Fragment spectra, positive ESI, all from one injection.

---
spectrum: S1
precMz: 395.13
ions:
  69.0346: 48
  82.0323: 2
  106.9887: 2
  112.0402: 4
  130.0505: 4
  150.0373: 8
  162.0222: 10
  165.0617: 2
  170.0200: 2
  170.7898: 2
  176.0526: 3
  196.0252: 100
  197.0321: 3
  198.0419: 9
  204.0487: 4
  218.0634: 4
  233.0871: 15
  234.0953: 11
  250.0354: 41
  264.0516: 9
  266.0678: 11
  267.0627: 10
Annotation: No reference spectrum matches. No confident formula. tR 37.8 min.

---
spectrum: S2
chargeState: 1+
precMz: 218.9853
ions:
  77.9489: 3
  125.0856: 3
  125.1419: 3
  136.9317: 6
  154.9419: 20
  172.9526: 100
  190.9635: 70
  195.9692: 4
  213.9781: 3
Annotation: Reads as inorganic or metal-containing ion. (p = 0.80). tR 37.5 min.

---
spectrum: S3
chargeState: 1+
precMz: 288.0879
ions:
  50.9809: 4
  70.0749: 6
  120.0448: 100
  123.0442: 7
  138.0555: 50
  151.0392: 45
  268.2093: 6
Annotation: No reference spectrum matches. No confident formula. tR 37.2 min.

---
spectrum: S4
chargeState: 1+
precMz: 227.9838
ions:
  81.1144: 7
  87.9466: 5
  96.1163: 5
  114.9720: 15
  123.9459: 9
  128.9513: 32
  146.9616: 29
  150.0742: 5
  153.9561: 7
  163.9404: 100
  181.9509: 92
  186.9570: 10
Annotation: Reads as inorganic or metal-containing ion. (p = 0.80). tR 36.4 min.

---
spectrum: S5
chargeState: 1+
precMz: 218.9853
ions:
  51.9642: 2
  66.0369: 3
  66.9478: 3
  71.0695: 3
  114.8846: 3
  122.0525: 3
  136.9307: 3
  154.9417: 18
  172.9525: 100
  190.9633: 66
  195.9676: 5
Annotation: Reads as inorganic or metal-containing ion. (p = 0.80). tR 38.5 min.

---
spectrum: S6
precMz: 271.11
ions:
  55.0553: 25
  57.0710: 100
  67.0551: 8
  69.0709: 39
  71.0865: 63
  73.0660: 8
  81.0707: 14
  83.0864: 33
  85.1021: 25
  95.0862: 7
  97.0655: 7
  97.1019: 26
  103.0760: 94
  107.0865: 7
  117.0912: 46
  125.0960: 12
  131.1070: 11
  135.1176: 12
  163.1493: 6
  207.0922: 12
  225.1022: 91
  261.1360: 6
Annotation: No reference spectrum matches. No confident formula. Low-mass fragments fit 163.1493 C12H19+, 135.1176 C10H15+, 107.0865 C8H11+, 97.1019 C7H13+, 95.0862 C7H11+, 85.1021 C6H13+, 83.0864 C6H11+, 81.0707 C6H9+, 71.0865 C5H11+, 69.0709 C5H9+, 67.0551 C5H7+, 57.0710 C4H9+, 55.0553 C4H7+. tR 37.9 min.

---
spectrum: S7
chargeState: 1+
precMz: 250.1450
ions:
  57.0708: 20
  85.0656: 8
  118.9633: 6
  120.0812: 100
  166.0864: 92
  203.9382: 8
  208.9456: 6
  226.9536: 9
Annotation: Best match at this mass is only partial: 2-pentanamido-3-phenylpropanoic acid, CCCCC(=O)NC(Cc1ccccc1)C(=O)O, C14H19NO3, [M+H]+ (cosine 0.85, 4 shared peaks). No confident formula. Low-mass fragments fit 57.0708 C4H9+. tR 37.0 min.

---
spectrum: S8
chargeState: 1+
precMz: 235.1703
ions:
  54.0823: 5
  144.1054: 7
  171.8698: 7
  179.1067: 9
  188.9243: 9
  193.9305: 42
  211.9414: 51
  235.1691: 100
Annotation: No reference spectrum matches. No confident formula. tR 37.8 min.

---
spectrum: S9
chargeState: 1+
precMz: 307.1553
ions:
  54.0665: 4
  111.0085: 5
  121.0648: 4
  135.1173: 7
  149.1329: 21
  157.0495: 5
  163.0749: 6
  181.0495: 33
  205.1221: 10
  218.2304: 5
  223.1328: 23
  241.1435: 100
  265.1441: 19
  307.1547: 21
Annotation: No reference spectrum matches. No confident formula. tR 38.1 min.

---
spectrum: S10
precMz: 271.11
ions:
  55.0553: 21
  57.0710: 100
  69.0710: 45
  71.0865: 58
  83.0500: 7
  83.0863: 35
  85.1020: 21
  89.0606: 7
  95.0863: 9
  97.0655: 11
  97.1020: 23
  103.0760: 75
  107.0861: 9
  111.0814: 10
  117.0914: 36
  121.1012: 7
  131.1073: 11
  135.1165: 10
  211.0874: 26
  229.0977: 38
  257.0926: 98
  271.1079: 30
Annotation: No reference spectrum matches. No confident formula. Low-mass fragments fit 97.1020 C7H13+, 95.0863 C7H11+, 89.0606 C4H9O2+, 85.1020 C6H13+, 83.0863 C6H11+, 71.0865 C5H11+, 69.0710 C5H9+, 57.0710 C4H9+, 55.0553 C4H7+. tR 36.3 min.

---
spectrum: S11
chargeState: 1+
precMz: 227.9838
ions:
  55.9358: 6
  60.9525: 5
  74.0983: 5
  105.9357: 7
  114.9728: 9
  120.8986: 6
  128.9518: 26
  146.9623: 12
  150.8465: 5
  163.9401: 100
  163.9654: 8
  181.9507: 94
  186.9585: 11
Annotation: Reads as inorganic or metal-containing ion. (p = 0.80). tR 37.0 min.

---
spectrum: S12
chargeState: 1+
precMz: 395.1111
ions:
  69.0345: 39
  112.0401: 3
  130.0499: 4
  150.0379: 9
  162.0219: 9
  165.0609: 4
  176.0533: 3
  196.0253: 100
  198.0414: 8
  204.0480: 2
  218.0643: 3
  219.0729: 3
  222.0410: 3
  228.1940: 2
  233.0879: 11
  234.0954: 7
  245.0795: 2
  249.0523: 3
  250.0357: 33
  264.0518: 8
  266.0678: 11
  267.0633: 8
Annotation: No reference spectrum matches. No confident formula. tR 37.8 min.

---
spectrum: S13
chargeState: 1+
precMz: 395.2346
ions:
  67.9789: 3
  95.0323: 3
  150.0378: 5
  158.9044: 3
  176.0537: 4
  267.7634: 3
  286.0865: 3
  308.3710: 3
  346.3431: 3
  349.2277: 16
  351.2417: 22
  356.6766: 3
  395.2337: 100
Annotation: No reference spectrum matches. No confident formula. tR 37.4 min.

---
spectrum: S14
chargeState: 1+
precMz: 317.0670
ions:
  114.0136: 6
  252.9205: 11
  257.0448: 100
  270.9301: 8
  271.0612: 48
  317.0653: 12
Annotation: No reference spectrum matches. No confident formula. tR 37.0 min.

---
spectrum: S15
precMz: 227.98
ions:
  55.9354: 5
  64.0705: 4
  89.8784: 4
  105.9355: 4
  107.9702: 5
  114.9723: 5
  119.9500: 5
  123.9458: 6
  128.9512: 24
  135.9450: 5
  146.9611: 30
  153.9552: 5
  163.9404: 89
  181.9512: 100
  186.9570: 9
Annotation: Reads as inorganic or metal-containing ion. (p = 0.80). tR 38.7 min.

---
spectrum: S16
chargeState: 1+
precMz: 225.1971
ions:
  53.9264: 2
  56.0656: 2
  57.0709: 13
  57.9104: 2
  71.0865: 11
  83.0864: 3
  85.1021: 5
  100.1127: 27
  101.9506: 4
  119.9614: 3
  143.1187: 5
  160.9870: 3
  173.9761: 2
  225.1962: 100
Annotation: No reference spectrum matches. No confident formula. Low-mass fragments fit 100.1127 C6H14N+, 85.1021 C6H13+, 83.0864 C6H11+, 71.0865 C5H11+, 57.0709 C4H9+. tR 37.6 min.

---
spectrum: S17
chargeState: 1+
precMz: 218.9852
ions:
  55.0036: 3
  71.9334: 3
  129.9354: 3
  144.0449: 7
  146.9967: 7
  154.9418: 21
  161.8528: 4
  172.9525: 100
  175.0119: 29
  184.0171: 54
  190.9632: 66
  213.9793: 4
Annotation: Reads as inorganic or metal-containing ion. (p = 0.80). tR 36.5 min.

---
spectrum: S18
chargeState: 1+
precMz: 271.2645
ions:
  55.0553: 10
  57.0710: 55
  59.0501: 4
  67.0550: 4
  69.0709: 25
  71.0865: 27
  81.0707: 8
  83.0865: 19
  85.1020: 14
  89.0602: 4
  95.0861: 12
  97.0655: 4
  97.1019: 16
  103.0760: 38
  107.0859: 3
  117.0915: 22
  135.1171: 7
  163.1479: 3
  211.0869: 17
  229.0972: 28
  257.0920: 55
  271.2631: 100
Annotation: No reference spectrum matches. No confident formula. Low-mass fragments fit 97.1019 C7H13+, 89.0602 C4H9O2+, 85.1020 C6H13+, 83.0865 C6H11+, 71.0865 C5H11+, 69.0709 C5H9+, 67.0550 C5H7+, 59.0501 C3H7O+, 57.0710 C4H9+, 55.0553 C4H7+. tR 36.3 min.

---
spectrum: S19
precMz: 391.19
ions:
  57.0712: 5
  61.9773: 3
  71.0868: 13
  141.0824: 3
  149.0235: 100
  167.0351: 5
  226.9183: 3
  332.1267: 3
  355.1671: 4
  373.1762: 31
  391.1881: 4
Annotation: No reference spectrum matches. No confident formula. Low-mass fragments fit 71.0868 C5H11+, 57.0712 C4H9+. tR 38.1 min.

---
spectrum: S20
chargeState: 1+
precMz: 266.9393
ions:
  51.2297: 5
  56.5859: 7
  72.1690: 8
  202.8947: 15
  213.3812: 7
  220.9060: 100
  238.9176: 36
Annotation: Reads as inorganic or metal-containing ion. (p = 0.80). tR 37.8 min.

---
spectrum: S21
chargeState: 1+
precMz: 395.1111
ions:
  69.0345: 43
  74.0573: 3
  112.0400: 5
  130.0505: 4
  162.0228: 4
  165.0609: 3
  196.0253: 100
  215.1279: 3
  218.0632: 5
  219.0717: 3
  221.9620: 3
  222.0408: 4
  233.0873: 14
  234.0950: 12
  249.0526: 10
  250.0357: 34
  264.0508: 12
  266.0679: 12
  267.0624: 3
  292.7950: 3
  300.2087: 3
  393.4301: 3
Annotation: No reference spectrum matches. No confident formula. tR 36.9 min.

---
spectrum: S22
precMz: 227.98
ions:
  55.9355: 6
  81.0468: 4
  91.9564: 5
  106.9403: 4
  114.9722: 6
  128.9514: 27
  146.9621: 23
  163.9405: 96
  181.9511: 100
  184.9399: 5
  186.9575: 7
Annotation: Reads as inorganic or metal-containing ion. (p = 0.80). tR 37.7 min.

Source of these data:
Species: Streptomyces coelicolor
MS platform: Diones UltiMate 3000
Preparation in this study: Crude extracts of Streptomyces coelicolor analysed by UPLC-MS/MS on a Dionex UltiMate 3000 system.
Data set: Streptomyces data August 2019
Tags: Streptomyces
